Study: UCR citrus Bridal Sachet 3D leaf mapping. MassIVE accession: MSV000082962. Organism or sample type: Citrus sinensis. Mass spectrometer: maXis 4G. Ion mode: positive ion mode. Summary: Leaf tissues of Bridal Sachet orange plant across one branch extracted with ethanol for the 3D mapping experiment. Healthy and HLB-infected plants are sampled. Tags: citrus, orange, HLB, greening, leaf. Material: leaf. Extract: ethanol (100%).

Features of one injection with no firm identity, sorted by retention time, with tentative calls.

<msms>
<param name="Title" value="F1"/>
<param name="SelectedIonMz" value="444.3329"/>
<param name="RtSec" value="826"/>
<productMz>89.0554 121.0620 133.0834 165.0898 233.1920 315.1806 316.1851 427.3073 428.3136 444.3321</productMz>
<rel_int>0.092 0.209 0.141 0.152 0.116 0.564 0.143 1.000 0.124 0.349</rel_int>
<ann>"" "" "" "C10H13O2+" "" "C16H27O6+" "" "C24H43O6+" "" "precursor"</ann>
</msms>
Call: Likely CC(C)(C)CC(C)(C)c1ccc(OCCOCCOCCOCCOCCO)cc1 (C24H42O6, [M+NH4]+). Class: Benzene and substituted derivatives.
Ranked candidates for C24H42O6 [M+NH4]+: CC(C)(C)CC(C)(C)c1ccc(OCCOCCOCCOCCOCCO)cc1, p=74% | CCCCCC(C)(C)c1ccc(OCCOCCOCCOCCOCCO)cc1, p=5% | not listed, p=21%

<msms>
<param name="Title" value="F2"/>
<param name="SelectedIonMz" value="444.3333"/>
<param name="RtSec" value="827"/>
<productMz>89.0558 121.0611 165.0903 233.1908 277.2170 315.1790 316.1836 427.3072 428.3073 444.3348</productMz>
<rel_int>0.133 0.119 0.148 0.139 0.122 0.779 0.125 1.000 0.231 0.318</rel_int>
<ann>"" "" "C10H13O2+" "C16H25O+" "" "C16H27O6+" "" "C24H43O6+" "" "precursor"</ann>
</msms>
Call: Likely CC(C)(C)CC(C)(C)c1ccc(OCCOCCOCCOCCOCCO)cc1 (C24H42O6, [M+NH4]+). Class: Benzene and substituted derivatives.
Ranked candidates for C24H42O6 [M+NH4]+: CC(C)(C)CC(C)(C)c1ccc(OCCOCCOCCOCCOCCO)cc1, p=74% | CCCCCC(C)(C)c1ccc(OCCOCCOCCOCCOCCO)cc1, p=5% | not listed, p=21%

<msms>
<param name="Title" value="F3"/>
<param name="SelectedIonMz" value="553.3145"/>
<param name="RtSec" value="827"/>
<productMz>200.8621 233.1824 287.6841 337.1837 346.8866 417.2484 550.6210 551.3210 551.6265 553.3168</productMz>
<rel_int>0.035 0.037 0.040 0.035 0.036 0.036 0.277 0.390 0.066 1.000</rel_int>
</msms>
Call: Ion formula probably C28H50KO8+. This ion alone may not settle the call.

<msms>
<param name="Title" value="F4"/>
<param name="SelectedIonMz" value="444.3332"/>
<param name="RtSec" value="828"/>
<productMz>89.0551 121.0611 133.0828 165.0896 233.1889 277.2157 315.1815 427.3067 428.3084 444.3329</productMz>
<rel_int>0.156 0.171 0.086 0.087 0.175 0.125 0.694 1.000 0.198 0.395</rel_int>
<ann>"" "" "" "C10H13O2+" "C16H25O+" "" "C16H27O6+" "C24H43O6+" "" "precursor"</ann>
</msms>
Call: Likely CC(C)(C)CC(C)(C)c1ccc(OCCOCCOCCOCCOCCO)cc1 (C24H42O6, [M+NH4]+). Class: Benzene and substituted derivatives.
Ranked candidates for C24H42O6 [M+NH4]+: CC(C)(C)CC(C)(C)c1ccc(OCCOCCOCCOCCOCCO)cc1, p=75% | CCCCCC(C)(C)c1ccc(OCCOCCOCCOCCOCCO)cc1, p=5% | not listed, p=20%

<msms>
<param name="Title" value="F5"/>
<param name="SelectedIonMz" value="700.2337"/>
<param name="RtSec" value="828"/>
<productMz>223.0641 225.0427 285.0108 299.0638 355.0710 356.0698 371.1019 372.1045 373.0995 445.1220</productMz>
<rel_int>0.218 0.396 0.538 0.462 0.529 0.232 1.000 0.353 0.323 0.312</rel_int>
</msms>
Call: Reads as siloxane background ion.

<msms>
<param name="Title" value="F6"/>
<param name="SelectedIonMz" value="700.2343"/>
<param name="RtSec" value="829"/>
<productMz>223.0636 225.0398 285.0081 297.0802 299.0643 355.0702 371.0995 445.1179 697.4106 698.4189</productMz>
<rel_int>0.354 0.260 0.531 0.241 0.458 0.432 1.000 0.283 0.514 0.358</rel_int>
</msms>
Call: Reads as siloxane background ion. A better scan would help confirm this.

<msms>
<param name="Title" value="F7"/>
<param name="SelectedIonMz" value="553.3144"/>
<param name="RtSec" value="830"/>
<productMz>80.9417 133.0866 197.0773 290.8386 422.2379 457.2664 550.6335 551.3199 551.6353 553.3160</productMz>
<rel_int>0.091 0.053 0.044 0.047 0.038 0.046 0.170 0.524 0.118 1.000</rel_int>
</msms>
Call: Ion formula probably C28H50KO8+. This ion alone may not settle the call.

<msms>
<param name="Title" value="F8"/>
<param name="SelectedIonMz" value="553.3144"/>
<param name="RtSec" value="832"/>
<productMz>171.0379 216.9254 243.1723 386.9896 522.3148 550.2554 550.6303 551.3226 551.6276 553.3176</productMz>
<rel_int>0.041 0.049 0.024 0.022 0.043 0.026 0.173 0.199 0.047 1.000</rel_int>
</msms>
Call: Ion formula probably C28H50KO8+. This ion alone may not settle the call.

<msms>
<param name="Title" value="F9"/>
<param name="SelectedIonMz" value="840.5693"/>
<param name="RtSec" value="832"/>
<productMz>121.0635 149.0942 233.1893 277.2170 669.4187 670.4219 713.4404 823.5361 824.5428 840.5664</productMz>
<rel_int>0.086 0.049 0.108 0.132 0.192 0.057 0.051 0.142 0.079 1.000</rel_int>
<ann>"C8H9O+" "C10H13O+" "C16H25O+" "C18H29O2+" "" "" "" "C42H79O15+" "" "precursor"</ann>
</msms>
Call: Composition C42H82NO15+; not identified further. A better scan would help confirm this.

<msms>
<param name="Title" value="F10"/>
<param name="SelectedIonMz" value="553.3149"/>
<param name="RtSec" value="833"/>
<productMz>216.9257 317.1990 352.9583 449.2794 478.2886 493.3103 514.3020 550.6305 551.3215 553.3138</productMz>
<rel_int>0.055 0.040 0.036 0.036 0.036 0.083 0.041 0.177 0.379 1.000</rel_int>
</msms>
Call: Ion formula probably C28H50KO8+. This ion alone may not settle the call.

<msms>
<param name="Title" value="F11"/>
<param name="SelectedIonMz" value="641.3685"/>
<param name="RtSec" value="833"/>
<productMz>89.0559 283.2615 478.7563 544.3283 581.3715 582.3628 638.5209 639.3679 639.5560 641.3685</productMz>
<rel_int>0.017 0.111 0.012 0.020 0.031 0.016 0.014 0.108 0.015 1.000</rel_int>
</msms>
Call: Composition C32H58KO10+; not identified further. This ion alone may not settle the call.

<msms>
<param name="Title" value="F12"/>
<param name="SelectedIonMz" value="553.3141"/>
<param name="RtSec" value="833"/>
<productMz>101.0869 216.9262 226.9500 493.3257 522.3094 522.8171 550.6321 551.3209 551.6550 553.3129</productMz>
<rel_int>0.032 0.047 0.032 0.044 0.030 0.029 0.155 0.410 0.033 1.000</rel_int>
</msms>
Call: Ion formula probably C28H50KO8+. This ion alone may not settle the call.

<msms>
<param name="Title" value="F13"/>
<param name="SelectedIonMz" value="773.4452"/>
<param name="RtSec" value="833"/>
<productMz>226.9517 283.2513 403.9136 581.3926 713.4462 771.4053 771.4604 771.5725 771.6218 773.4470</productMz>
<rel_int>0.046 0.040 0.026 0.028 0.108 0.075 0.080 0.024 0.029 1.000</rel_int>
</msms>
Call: Ion formula probably C41H66NaO12+. A better scan would help confirm this.

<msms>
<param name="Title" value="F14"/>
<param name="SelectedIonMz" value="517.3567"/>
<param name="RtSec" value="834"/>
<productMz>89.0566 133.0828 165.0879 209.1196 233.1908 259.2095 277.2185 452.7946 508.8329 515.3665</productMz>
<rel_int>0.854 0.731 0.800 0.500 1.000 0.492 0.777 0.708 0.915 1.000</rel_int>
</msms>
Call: Ion formula probably C28H51O8+. The selected precursor is its M+2 isotope peak.

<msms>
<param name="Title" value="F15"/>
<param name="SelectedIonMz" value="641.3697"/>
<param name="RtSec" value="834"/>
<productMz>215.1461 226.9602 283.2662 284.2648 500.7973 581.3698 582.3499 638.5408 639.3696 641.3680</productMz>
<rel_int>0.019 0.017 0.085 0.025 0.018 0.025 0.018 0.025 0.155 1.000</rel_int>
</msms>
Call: Composition C32H58KO10+; not identified further. This ion alone may not settle the call.

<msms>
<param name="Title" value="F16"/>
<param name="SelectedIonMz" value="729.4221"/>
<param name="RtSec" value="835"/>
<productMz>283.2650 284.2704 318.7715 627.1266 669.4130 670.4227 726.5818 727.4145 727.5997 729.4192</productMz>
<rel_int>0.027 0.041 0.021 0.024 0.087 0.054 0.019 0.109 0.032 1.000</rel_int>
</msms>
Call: Composition C36H66KO12+; not identified further. This ion alone may not settle the call.

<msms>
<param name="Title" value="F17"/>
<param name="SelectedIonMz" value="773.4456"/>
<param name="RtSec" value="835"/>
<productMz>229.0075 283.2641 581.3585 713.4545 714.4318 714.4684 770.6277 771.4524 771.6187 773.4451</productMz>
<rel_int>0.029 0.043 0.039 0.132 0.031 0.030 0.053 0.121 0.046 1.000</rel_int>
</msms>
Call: Ion formula probably C41H66NaO12+.

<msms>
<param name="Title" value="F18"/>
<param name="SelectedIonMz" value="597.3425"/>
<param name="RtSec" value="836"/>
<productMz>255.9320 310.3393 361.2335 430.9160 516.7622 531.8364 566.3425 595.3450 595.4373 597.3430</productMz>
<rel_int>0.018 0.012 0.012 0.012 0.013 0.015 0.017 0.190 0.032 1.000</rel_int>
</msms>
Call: Composition C30H54KO9+; not identified further. This ion alone may not settle the call.

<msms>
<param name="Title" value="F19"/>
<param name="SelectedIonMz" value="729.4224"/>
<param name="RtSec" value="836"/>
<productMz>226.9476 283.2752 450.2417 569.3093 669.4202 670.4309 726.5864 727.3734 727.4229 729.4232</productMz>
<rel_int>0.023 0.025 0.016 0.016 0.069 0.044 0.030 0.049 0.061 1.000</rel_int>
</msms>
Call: Ion formula probably C36H66KO12+. This ion alone may not settle the call.

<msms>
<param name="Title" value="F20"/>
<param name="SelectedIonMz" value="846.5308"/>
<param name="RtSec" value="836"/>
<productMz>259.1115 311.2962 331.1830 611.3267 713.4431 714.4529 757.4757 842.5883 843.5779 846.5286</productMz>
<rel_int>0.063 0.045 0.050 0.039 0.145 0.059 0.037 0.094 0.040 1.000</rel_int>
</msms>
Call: Composition C36H80NO20+; not identified further. This ion alone may not settle the call.

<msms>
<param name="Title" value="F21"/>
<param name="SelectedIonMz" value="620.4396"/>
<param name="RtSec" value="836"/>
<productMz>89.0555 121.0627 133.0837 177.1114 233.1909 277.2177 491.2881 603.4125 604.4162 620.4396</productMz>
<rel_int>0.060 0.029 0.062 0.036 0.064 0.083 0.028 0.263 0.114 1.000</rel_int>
<ann>"" "" "" "C8H17O4+" "C16H25O+" "C18H29O2+" "" "C32H59O10+" "" "precursor"</ann>
</msms>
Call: Tentatively Igepal CA, CC(C)(C)CC(C)(C)c1ccc(OCCOCCOCCOCCOCCOCCOCCOCCOCCO)cc1 (C32H58O10, [M+NH4]+). Class: Benzene and substituted derivatives.
Ranked candidates for C32H58O10 [M+NH4]+: Igepal CA, CC(C)(C)CC(C)(C)c1ccc(OCCOCCOCCOCCOCCOCCOCCOCCOCCO)cc1, p=60% | CCCCCCCCc1ccc(OCCOCCOCCOCCOCCOCCOCCOCCOCCO)cc1, p=13% | not listed, p=27%

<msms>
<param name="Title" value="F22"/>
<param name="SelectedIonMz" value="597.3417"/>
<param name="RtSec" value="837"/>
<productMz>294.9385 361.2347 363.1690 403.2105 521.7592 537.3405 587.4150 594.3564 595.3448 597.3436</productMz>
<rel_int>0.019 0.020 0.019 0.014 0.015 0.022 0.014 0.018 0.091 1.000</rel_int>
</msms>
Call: Composition C30H54KO9+; not identified further. This ion alone may not settle the call.

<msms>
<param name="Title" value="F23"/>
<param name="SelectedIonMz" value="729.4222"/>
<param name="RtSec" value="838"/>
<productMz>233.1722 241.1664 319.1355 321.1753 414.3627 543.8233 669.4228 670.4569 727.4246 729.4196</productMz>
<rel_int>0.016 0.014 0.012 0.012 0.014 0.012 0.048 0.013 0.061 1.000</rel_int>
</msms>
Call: Ion formula probably C36H66KO12+. This ion alone may not settle the call.

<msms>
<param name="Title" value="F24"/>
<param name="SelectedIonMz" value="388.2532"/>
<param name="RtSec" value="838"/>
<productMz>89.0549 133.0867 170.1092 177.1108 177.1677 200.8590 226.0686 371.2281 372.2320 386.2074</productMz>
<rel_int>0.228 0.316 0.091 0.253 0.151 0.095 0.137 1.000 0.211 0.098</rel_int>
<ann>"" "C6H13O3+" "" "C8H17O4+" "" "" "" "C16H35O9+" "" ""</ann>
</msms>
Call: Likely Octaethylene glycol, OCCOCCOCCOCCOCCOCCOCCOCCO (C16H34O9, [M+NH4]+). A better scan would help confirm this.
Ranked candidates for C16H34O9 [M+NH4]+: Octaethylene glycol, OCCOCCOCCOCCOCCOCCOCCOCCO, p=77% | not listed, p=23%

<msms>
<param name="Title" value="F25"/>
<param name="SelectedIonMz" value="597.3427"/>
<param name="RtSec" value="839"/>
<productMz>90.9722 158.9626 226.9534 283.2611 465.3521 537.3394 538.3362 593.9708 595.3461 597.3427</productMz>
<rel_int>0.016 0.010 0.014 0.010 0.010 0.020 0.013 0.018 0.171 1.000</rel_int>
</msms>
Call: Composition C30H54KO9+; not identified further. This ion alone may not settle the call.

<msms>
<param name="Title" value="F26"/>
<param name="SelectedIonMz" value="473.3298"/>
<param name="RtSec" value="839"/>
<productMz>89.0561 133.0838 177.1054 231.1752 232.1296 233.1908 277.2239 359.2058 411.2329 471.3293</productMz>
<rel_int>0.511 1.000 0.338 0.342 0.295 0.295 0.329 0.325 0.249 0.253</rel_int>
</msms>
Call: Ion formula probably C29H45O5+. A better scan would help confirm this. Much of the strong signal is not assigned to this ion.

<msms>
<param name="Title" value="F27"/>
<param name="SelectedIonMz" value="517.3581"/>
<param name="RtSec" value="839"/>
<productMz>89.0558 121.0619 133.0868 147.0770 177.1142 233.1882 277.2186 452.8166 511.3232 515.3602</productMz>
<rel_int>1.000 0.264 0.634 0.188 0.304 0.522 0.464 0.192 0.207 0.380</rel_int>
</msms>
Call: Ion formula probably C28H51O8+. The selected precursor is its M+2 isotope peak.

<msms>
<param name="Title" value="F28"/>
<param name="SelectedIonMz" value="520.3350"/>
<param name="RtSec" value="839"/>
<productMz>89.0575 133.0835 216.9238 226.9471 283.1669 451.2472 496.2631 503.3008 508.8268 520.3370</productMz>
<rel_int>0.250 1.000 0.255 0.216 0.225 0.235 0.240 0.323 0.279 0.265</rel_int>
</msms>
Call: Ion formula probably C22H50NO12+. A better scan would help confirm this. Much of the strong signal is not assigned to this ion.

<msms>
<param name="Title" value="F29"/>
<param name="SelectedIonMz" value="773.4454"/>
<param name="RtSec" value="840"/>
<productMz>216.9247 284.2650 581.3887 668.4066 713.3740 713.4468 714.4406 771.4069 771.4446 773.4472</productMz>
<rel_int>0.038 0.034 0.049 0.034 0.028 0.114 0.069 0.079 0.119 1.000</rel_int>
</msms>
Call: Ion formula probably C41H66NaO12+. A better scan would help confirm this.

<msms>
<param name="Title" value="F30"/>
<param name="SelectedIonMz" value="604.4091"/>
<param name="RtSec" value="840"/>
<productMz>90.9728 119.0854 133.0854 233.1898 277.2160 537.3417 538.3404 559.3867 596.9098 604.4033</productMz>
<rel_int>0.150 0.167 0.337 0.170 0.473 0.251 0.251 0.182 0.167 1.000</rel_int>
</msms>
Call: Precursor loses CH3NO to 559.3867. Fragments with one fitting formula: 119.0854 C9H11+.

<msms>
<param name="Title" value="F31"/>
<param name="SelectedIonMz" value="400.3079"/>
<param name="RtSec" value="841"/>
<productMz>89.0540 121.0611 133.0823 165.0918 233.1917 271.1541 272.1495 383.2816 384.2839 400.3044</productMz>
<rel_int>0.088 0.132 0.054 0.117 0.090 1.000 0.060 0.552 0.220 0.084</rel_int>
<ann>"" "" "" "C10H13O2+" "" "C14H23O5+" "C13H22NO5+" "" "" "precursor"</ann>
</msms>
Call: Tentatively Triton X-45(n=4), CC(C)(C)CC(C)(C)c1ccc(OCCOCCOCCOCCO)cc1 (C22H38O5, [M+NH4]+). Class: Benzene and substituted derivatives. A better scan would help confirm this.
Ranked candidates for C22H38O5 [M+NH4]+: Triton X-45(n=4), CC(C)(C)CC(C)(C)c1ccc(OCCOCCOCCOCCO)cc1, p=52% | not listed, p=48%

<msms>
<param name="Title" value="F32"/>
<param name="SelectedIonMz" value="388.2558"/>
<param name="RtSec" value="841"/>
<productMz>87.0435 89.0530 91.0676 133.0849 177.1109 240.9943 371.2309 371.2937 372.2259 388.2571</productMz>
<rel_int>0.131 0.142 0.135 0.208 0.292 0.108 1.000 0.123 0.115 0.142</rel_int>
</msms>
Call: Ion formula probably C16H38NO9+. A better scan would help confirm this.

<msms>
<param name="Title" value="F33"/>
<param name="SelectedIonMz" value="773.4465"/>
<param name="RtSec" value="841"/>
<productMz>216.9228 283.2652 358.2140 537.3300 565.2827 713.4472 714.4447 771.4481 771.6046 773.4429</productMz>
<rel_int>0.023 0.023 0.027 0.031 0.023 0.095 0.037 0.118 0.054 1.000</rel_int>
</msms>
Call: Ion formula probably C41H66NaO12+. A better scan would help confirm this.

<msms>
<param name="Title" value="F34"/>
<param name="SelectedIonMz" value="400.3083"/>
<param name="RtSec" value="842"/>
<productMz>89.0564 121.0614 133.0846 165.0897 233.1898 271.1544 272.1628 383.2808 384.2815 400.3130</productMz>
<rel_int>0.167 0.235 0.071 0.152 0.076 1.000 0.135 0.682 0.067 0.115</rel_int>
<ann>"" "" "" "C10H13O2+" "" "C14H23O5+" "" "C22H39O5+" "" ""</ann>
</msms>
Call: Tentatively Triton X-45(n=4), CC(C)(C)CC(C)(C)c1ccc(OCCOCCOCCOCCO)cc1 (C22H38O5, [M+NH4]+). Class: Benzene and substituted derivatives. A better scan would help confirm this.
Ranked candidates for C22H38O5 [M+NH4]+: Triton X-45(n=4), CC(C)(C)CC(C)(C)c1ccc(OCCOCCOCCOCCO)cc1, p=52% | not listed, p=48%
